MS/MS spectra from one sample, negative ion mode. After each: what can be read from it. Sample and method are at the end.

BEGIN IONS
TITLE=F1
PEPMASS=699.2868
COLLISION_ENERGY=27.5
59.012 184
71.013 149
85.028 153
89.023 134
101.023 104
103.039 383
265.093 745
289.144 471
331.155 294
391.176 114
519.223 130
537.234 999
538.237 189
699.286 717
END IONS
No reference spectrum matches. No confident formula. Precursor loses C6H10O5 to 537.234.

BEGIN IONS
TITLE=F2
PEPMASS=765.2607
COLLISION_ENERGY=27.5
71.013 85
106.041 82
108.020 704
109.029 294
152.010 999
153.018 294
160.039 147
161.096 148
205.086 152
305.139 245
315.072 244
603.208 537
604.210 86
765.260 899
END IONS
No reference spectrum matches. No confident formula. Precursor loses C6H10O5 to 603.208. Small ions: 108.020 C4H2N3O-, 106.041 C5H4N3-.

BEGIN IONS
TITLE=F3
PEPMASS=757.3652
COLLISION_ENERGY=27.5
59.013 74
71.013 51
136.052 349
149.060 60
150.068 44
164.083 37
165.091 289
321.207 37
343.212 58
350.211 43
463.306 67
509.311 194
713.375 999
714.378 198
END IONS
Best ion formula, uncertain: C37H57O16-.

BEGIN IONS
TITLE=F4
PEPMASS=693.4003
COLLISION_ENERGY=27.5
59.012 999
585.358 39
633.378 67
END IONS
Best ion formula, uncertain: C41H57O9-.

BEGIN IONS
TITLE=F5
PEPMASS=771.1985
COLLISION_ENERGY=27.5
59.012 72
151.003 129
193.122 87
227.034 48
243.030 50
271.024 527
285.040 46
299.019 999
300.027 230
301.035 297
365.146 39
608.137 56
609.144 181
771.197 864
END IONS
Tentatively Quercetin 3-galactoside-7-neohesperidoside, CC1OC(OC2C(Oc3cc(O)c4c(=O)c(OC5OC(CO)C(O)C(O)C5O)c(-c5ccc(O)c(O)c5)oc4c3)OC(CO)C(O)C2O)C(O)C(O)C1O or a related isomer (C33H40O21, [M-H]-). Class: Flavonoids. Confidence 0.52.
Assigned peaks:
- 243.030 = C13H7O5-
- 771.197 = precursor
Ranked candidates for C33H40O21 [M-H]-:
- CC1OC(Oc2c(-c3ccc(O)c(O)c3)oc3cc(OC4OC(CO)C(O)C(O)C4O)cc(O)c3c2=O)C(OC2OC(CO)C(O)C(O)C2O)C(O)C1O, p=20%
- CC1OC(OC2C(Oc3c(-c4ccc(O)c(O)c4)oc4cc(OC5OC(CO)C(O)C(O)C5O)cc(O)c4c3=O)OC(CO)C(O)C2O)C(O)C(O)C1O, p=15%
- Quercetin 3-galactoside-7-neohesperidoside, CC1OC(OC2C(Oc3cc(O)c4c(=O)c(OC5OC(CO)C(O)C(O)C5O)c(-c5ccc(O)c(O)c5)oc4c3)OC(CO)C(O)C2O)C(O)C(O)C1O, p=13%
- quercetin 3-rutinoside-7-galactoside, CC1OC(OCC2OC(Oc3c(-c4ccc(O)c(O)c4)oc4cc(OC5OC(CO)C(O)C(O)C5O)cc(O)c4c3=O)C(O)C(O)C2O)C(O)C(O)C1O, p=12%
- not listed, p=40%

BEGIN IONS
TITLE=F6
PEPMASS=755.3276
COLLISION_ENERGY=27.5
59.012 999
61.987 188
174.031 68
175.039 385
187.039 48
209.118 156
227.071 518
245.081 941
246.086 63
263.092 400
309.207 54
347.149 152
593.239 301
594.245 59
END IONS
Best ion formula, uncertain: C40H51O14-. Confidence 0.88.
Assigned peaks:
- 209.118 = C12H17O3-
- 227.071 = C14H11O3-
- 245.081 = C14H13O4-
- 263.092 = C14H15O5-
- 309.207 = C18H29O4-
- 347.149 = C19H23O6-
- 593.239 = C33H37O10-

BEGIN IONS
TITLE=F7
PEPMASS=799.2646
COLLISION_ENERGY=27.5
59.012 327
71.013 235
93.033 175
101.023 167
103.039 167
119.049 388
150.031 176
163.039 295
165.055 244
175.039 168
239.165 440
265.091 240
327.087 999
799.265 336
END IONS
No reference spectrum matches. No confident formula. Small ions: 150.031 C6H4N3O2-.

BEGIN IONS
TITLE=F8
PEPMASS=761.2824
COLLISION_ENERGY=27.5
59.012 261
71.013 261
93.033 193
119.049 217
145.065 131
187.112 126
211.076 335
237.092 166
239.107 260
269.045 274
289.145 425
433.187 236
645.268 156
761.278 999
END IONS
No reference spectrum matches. No confident formula.

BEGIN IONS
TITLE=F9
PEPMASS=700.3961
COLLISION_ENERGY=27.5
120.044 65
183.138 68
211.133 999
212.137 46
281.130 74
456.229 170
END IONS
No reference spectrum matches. No confident formula.

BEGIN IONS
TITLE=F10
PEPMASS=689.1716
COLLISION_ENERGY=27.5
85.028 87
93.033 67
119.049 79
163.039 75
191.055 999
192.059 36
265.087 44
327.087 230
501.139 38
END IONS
Likely formula C32H34O17 ([M-H]-, ion C32H33O17-).

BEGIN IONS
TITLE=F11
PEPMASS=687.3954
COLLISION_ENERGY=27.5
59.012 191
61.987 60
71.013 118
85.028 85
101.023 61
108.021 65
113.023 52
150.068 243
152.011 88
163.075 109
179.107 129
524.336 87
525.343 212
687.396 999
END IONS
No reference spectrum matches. No confident formula. Precursor loses C6H10O5 to 525.343. Small ions: 108.021 C4H2N3O-.

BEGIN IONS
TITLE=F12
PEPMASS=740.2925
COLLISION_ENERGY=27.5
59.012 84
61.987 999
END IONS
Best ion formula, uncertain: C38H46NO14-.

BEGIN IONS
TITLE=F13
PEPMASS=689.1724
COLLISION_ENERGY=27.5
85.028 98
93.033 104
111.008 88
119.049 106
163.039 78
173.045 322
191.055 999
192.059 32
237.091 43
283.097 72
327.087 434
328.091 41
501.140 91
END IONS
Likely formula C32H34O17 ([M-H]-, ion C32H33O17-).

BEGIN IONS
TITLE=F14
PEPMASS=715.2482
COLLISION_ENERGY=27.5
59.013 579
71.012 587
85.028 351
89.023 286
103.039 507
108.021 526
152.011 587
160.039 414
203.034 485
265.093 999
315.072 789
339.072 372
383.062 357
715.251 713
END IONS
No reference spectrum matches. No confident formula. Small ions: 108.021 C4H2N3O-.

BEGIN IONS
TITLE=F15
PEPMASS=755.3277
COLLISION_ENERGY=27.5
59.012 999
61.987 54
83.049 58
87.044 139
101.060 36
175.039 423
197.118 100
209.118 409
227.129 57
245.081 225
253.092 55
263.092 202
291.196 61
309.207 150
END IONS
Best ion formula, uncertain: C40H51O14-.

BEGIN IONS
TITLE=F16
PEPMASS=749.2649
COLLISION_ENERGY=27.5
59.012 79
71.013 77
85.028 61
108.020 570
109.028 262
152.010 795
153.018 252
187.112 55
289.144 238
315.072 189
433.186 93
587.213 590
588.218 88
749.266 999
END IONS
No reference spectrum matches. No confident formula. Precursor loses C6H10O5 to 587.213. Small ions: 108.020 C4H2N3O-.

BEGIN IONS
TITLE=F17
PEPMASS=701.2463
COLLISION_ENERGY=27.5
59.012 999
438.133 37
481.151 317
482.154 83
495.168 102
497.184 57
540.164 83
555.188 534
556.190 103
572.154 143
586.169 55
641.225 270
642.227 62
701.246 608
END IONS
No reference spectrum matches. Ranked ion formulas (unconfirmed): C33H38FN4O12- 0.81. The first would be C33H39FN4O12 as [M-H]-. Under C33H38FN4O12-: fragments: 586.169 C27H28N3O12-, 572.154 C26H26N3O12-. Precursor loses C6H10O4 to 555.188.

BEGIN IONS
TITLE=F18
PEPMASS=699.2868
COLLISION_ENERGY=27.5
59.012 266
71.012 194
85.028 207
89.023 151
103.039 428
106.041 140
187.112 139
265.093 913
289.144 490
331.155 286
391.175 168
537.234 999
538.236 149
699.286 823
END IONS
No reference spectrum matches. No confident formula. Precursor loses C6H10O5 to 537.234. Small ions: 106.041 C5H4N3-.

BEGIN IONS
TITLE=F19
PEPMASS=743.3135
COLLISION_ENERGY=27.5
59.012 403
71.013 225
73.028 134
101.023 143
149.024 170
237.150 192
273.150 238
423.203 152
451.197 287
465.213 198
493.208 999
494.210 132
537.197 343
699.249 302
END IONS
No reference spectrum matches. No confident formula.

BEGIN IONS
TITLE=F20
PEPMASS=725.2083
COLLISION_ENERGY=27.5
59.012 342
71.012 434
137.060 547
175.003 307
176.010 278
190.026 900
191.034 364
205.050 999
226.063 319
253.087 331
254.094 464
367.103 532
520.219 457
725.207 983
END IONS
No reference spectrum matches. No confident formula.

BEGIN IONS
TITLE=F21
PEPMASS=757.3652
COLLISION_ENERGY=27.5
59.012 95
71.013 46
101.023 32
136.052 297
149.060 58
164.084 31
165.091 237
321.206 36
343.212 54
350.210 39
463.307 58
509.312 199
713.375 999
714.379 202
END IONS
Best ion formula, uncertain: C37H57O16-. Confidence 0.63.
Assigned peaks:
- 463.307 = C27H43O6-
- 509.312 = C28H45O8-
- 713.375 = C36H57O14- loss of CO2

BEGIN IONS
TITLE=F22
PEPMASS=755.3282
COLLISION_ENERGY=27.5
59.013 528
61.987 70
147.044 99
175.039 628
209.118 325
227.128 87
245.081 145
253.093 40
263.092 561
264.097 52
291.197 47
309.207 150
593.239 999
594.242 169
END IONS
Best ion formula, uncertain: C40H51O14-. Confidence 0.88.
Assigned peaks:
- 209.118 = C12H17O3-
- 227.128 = C12H19O4-
- 253.093 = C9H17O8-
- 263.092 = C14H15O5-
- 291.197 = C18H27O3-
- 309.207 = C18H29O4-
- 593.239 = C33H37O10-

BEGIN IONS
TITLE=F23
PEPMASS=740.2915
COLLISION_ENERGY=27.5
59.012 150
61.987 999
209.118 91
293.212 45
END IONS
Best ion formula, uncertain: C38H46NO14-.

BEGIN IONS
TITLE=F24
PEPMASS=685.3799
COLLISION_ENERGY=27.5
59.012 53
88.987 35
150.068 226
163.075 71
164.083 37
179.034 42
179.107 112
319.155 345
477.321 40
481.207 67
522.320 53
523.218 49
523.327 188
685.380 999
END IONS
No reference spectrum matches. No confident formula. Precursor loses C6H10O5 to 523.327.

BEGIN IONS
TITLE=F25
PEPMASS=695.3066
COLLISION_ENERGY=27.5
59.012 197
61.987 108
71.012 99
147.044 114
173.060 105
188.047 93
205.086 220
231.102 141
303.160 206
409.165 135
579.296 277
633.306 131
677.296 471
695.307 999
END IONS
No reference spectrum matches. No confident formula. Precursor loses H2O to 677.296.

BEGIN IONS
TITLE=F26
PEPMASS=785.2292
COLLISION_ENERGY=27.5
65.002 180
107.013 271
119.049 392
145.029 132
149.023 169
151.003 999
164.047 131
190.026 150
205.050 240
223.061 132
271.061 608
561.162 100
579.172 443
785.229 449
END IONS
Ion formula C38H41O18-; adduct and structure open.

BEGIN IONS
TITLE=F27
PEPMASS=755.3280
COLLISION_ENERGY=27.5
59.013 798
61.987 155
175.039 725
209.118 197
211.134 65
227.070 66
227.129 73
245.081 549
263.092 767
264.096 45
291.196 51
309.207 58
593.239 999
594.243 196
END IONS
Best ion formula, uncertain: C40H51O14-. Confidence 0.88.
Assigned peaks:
- 211.134 = C12H19O3-
- 227.129 = C12H19O4-
- 245.081 = C14H13O4-
- 263.092 = C14H15O5-
- 291.196 = C18H27O3-
- 309.207 = C18H29O4-
- 593.239 = C33H37O10-

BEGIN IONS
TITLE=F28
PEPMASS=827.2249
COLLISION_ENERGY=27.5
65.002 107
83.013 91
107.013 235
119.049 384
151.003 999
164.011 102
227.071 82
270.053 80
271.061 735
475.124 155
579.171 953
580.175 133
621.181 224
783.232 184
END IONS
Likely formula C36H44O22 ([M-H]-, ion C36H43O22-).

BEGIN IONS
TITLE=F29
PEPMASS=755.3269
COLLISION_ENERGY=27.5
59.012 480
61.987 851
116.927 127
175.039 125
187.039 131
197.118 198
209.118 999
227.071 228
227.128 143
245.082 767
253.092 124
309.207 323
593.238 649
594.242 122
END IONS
Best ion formula, uncertain: C40H51O14-. Confidence 0.88.
Assigned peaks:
- 197.118 = C11H17O3-
- 209.118 = C12H17O3-
- 227.071 = C14H11O3-
- 245.082 = C14H13O4-
- 253.092 = C9H17O8-
- 309.207 = C18H29O4-
- 593.238 = C33H37O10-

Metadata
Source given for the study: Citrus trifoliata
Instrument: Q Exactive
Data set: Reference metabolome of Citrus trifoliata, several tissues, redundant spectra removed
